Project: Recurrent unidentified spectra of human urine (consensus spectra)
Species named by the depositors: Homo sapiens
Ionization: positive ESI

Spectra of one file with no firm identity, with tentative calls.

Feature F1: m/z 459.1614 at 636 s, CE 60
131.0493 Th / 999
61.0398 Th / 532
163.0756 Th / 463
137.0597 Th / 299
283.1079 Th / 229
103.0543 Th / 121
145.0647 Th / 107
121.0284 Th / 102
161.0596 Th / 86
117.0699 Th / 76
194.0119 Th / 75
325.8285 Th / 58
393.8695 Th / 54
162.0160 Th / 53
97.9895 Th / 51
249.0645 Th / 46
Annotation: Formula candidates: C19H27N2O11+ (score 0.85, explains 86%). Top candidate: [M+H]+ of C19H26N2O11. Assuming C19H27N2O11+: peaks explained: 283.1079 C16H15N2O3+, 163.0756 C10H11O2+, 161.0596 C10H9O2+, 145.0647 C10H9O+, 137.0597 C8H9O2+, 131.0493 C9H7O+, 121.0284 C7H5O2+, 117.0699 C9H9+, 103.0543 C8H7+. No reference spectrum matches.

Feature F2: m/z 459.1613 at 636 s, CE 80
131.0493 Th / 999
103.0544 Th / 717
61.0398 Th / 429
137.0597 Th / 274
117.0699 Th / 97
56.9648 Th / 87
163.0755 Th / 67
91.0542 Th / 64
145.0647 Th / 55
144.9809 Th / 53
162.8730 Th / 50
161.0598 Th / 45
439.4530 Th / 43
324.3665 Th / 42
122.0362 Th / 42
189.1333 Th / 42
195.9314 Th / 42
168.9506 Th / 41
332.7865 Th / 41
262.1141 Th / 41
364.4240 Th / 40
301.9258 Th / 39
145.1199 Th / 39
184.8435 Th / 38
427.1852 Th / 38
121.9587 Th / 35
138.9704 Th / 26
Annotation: Formula candidates: C19H27N2O11+ (score 0.74, explains 67%). Top candidate: [M+H]+ of C19H26N2O11. Assuming C19H27N2O11+: fragments: 163.0755 C10H11O2+, 161.0598 C10H9O2+, 145.0647 C10H9O+, 137.0597 C8H9O2+, 131.0493 C9H7O+, 117.0699 C9H9+, 103.0544 C8H7+, 91.0542 C7H7+. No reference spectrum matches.

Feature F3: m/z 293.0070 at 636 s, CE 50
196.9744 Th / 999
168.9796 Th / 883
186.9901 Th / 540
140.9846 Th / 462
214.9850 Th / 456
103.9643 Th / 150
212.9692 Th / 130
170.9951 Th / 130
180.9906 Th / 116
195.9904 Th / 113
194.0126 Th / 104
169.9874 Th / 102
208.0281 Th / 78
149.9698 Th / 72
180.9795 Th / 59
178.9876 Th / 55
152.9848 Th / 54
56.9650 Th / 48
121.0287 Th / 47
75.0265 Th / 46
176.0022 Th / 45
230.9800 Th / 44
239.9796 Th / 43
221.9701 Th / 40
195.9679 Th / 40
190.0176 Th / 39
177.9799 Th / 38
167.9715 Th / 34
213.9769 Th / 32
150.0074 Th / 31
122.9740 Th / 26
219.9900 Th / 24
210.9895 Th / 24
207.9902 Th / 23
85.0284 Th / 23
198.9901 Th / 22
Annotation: Likely inorganic or metal-containing ion. (p = 0.65)

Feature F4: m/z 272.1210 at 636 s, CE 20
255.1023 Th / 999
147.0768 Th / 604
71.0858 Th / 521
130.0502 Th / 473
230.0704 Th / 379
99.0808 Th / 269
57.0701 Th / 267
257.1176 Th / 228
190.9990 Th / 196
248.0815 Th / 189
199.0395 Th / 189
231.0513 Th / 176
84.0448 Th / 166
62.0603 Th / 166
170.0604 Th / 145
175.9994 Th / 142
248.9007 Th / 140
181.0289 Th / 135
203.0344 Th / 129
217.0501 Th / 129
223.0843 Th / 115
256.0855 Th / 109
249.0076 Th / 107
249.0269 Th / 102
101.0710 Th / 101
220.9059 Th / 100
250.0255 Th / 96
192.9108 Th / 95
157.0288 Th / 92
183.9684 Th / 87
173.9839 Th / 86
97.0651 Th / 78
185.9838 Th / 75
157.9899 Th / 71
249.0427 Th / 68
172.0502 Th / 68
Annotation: Fragments with one fitting formula: 147.0768 C5H11N2O3+, 130.0502 C5H8NO3+, 101.0710 C4H9N2O+, 84.0448 C4H6NO+, 71.0858 C5H11+, 62.0603 C2H8NO+, 57.0701 C4H9+. Commonly read as 84.0448 (glutamate or glutamine fragment), though other structures fit. No formula scored well. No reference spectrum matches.

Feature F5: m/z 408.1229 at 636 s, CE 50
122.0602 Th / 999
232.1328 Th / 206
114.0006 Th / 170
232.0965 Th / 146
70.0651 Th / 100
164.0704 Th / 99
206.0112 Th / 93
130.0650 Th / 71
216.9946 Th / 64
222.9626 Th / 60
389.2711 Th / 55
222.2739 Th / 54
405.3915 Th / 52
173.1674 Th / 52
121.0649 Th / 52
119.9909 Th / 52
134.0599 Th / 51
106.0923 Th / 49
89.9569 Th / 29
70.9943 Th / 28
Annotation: Ion C18H22N3O6S+, likely [M+H]+ of C18H21N3O6S; structure open. Class: Peptidomimetics. This scan alone may not settle the call. (p = 0.92).
Peak formulas, by exact mass: 70.0651 C4H8N+ | 114.0006 C4H4NOS+ | 121.0649 C8H9O+ | 122.0602 C7H8NO+ | 130.0650 C9H8N+ | 134.0599 C8H8NO+ | 164.0704 C9H10NO2+ | 232.0965 C13H14NO3+ loss of C5H8N2O3S | 232.1328 C14H18NO2+ loss of C4H4N2O4S

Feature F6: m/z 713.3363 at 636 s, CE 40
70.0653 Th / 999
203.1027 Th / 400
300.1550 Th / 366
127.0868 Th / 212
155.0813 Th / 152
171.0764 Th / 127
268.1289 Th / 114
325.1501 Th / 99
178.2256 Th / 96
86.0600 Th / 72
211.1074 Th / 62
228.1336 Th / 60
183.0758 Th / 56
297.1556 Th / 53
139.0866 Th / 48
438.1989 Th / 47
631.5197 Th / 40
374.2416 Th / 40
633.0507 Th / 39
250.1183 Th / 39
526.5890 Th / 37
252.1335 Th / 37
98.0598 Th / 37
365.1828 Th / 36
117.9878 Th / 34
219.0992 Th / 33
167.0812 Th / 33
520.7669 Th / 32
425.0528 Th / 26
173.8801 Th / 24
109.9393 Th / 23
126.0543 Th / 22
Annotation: Fragments with one fitting formula: 171.0764 C7H11N2O3+, 155.0813 C7H11N2O2+, 127.0868 C6H11N2O+, 86.0600 C4H8NO+, 70.0653 C4H8N+. Commonly read as 70.0653 (proline immonium), though other structures fit. Formula candidates: C31H49N6O13+ (score 0.08, explains 86%). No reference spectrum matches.

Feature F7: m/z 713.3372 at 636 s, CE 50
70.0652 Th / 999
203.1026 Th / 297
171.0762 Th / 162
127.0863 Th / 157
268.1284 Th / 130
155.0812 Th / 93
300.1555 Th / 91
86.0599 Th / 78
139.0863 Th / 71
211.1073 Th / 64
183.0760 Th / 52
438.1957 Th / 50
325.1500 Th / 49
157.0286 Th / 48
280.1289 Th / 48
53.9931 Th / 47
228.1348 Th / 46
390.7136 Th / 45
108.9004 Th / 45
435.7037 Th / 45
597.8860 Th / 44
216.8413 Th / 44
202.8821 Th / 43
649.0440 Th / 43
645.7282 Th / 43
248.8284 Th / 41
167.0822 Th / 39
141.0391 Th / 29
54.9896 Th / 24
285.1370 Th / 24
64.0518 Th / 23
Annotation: Fragments with one fitting formula: 171.0762 C7H11N2O3+, 86.0599 C4H8NO+, 70.0652 C4H8N+. Commonly read as 70.0652 (proline immonium), though other structures fit. No formula scored well. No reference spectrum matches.

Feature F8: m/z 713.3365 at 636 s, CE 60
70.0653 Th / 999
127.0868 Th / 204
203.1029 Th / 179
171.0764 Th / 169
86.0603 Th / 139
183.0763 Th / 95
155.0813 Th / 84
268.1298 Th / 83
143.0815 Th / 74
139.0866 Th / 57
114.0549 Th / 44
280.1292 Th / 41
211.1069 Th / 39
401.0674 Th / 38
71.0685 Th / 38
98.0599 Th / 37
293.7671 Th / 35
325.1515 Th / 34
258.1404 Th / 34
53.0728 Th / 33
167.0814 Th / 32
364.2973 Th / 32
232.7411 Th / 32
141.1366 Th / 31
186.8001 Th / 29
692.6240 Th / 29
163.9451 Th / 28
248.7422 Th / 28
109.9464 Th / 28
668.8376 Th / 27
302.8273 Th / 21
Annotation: Fragments with one fitting formula: 171.0764 C7H11N2O3+, 155.0813 C7H11N2O2+, 143.0815 C6H11N2O2+, 139.0866 C7H11N2O+, 127.0868 C6H11N2O+, 86.0603 C4H8NO+, 70.0653 C4H8N+. Commonly read as 70.0653 (proline immonium), though other structures fit. No formula scored well. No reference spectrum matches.

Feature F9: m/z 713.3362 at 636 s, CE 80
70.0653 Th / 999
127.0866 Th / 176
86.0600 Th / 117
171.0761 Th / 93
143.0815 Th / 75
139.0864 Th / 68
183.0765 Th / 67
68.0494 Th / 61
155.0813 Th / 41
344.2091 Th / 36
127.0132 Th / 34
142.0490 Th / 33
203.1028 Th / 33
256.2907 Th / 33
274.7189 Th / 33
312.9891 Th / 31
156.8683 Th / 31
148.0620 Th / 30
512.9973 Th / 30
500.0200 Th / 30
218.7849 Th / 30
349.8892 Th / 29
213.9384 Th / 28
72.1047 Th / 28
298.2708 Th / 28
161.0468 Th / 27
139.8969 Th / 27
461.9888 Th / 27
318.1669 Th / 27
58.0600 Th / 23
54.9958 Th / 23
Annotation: Fragments with one fitting formula: 143.0815 C6H11N2O2+, 139.0864 C7H11N2O+, 127.0866 C6H11N2O+, 86.0600 C4H8NO+, 70.0653 C4H8N+, 68.0494 C4H6N+. Commonly read as 70.0653 (proline immonium), though other structures fit. No formula scored well. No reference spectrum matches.

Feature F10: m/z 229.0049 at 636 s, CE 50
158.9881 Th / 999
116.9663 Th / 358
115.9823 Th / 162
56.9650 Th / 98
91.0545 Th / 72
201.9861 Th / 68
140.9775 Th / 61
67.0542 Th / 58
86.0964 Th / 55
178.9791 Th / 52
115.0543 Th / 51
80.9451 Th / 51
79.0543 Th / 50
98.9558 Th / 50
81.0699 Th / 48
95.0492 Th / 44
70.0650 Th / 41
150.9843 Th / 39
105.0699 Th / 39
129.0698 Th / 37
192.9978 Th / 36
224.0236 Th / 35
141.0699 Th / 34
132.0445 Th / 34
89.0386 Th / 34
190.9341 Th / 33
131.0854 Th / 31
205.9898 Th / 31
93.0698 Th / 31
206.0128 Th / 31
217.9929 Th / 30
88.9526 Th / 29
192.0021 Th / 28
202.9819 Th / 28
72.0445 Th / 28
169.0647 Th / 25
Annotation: No formula scored well. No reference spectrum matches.

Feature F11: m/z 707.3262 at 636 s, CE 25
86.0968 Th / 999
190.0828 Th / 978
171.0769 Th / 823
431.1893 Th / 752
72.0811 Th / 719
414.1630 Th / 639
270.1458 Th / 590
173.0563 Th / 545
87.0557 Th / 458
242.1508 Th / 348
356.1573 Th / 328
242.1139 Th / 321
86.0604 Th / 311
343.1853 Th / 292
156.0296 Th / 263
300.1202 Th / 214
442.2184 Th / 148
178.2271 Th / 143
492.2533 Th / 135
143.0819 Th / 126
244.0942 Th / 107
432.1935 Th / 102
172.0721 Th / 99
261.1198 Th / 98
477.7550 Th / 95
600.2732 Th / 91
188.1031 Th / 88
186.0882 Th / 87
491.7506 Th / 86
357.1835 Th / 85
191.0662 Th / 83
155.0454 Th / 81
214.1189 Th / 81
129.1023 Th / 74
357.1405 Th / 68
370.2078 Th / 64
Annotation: Fragments with one fitting formula: 173.0563 C6H9N2O4+, 172.0721 C6H10N3O3+, 171.0769 C7H11N2O3+, 156.0296 C6H6NO4+, 155.0454 C6H7N2O3+, 143.0819 C6H11N2O2+, 129.1023 C6H13N2O+, 87.0557 C3H7N2O+, 86.0968 C5H12N+, 86.0604 C4H8NO+, 72.0811 C4H10N+. Commonly read as 86.0968 (leucine or isoleucine immonium), though other structures fit. No formula scored well. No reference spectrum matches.

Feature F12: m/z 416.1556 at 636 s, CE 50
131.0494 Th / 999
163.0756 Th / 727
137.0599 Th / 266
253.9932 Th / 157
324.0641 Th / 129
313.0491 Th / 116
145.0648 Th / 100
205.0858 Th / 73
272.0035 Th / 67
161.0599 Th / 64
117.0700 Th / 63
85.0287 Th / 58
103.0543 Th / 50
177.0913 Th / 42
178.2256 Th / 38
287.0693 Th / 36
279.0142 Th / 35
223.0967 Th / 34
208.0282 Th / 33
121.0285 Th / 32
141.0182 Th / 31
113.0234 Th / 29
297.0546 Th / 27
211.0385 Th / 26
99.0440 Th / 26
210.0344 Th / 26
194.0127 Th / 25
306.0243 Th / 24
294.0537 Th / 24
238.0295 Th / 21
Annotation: Best ion formula, uncertain: C18H26NO10+. (p = 0.57).
Peak formulas, by exact mass: 85.0287 C4H5O2+ | 103.0543 C8H7+ | 117.0700 C9H9+ | 131.0494 C9H7O+ | 137.0599 C8H9O2+ | 145.0648 C10H9O+ | 161.0599 C10H9O2+ | 163.0756 C10H11O2+ | 177.0913 C11H13O2+ | 205.0858 C12H13O3+ | 272.0035 C9H6NO9+ loss of C9H20O

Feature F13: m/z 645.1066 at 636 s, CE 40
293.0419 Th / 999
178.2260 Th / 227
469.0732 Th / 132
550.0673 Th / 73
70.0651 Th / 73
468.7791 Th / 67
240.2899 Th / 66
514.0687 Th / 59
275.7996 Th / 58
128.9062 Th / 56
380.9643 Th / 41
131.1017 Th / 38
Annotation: Best ion formula, uncertain: C27H26NaO17+. This scan alone may not settle the call. (p = 0.78).
Peak formulas, by exact mass: 293.0419 C15H10NaO5+

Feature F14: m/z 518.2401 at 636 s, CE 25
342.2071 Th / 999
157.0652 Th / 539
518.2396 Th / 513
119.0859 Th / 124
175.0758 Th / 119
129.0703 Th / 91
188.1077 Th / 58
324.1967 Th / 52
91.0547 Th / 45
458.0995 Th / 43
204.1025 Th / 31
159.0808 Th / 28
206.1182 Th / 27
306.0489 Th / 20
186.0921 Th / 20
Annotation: Ion C27H36NO9+, likely [M+H]+ of C27H35NO9; structure open. Class: Organooxygen compounds. (p = 0.85).
Peak formulas, by exact mass: 91.0547 C7H7+ | 119.0859 C9H11+ | 129.0703 C10H9+ | 157.0652 C11H9O+ | 175.0758 C11H11O2+ | 188.1077 C12H14NO+ | 324.1967 C21H26NO2+ loss of C6H10O7 | 342.2071 C21H28NO3+ loss of C6H8O6 | 518.2396 C27H36NO9+ (precursor)

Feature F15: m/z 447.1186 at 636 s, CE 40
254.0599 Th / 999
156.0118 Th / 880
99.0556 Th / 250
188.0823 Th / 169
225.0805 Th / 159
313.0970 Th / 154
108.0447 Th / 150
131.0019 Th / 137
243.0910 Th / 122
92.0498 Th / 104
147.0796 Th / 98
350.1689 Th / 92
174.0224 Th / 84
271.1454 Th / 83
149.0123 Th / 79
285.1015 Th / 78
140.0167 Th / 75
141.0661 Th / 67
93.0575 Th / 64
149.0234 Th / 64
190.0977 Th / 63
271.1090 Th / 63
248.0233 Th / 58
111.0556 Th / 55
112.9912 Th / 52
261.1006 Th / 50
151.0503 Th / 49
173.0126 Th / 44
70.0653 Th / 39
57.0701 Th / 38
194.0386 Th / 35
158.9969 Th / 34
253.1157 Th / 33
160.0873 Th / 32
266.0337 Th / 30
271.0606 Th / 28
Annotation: [M+NH4]+ of C16H19N3O9S; best candidate, uncertain: Cc1cc(N(C2OC(C(=O)O)C(O)C(O)C2O)S(=O)(=O)c2ccc(N)cc2)no1. (p = 0.68).
Peak formulas, by exact mass: 92.0498 C6H6N+ | 99.0556 C4H7N2O+ | 108.0447 C6H6NO+ | 111.0556 C5H7N2O+ | 140.0167 C6H6NOS+ | 141.0661 C6H9N2O2+ | 149.0234 C8H5O3+ | 151.0503 C7H7N2O2+ | 156.0118 C6H6NO2S+ | 174.0224 C6H8NO3S+ | 188.0823 C10H10N3O+ | 190.0977 C10H12N3O+ | 225.0805 C9H13N4OS+ | 248.0233 C8H10NO6S+ loss of C8H13N3O3 | 254.0599 C10H12N3O3S+ loss of C6H11NO6 | 313.0970 C12H17N4O4S+ loss of C4H6O5
Possible structures for C16H19N3O9S [M+NH4]+ (probability): Cc1cc(N(C2OC(C(=O)O)C(O)C(O)C2O)S(=O)(=O)c2ccc(N)cc2)no1: 0.68 | other: 0.32

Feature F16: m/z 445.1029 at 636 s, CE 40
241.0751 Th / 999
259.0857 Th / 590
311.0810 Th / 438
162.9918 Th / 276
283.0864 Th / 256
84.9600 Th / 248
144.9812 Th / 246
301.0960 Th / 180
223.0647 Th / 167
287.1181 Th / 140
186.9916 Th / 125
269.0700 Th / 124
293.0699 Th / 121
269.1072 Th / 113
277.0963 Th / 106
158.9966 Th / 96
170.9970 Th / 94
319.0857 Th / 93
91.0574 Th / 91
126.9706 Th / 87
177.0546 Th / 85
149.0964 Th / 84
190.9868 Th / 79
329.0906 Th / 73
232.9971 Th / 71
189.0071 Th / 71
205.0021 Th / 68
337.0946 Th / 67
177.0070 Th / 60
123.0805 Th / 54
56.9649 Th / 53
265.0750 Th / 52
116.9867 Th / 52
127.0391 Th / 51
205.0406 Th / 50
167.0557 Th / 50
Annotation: Neutral losses: C6H8O6 to 269.0700. Fragments with one fitting formula: 149.0964 C10H13O+, 127.0391 C6H7O3+, 123.0805 C8H11O+. No formula scored well. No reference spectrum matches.
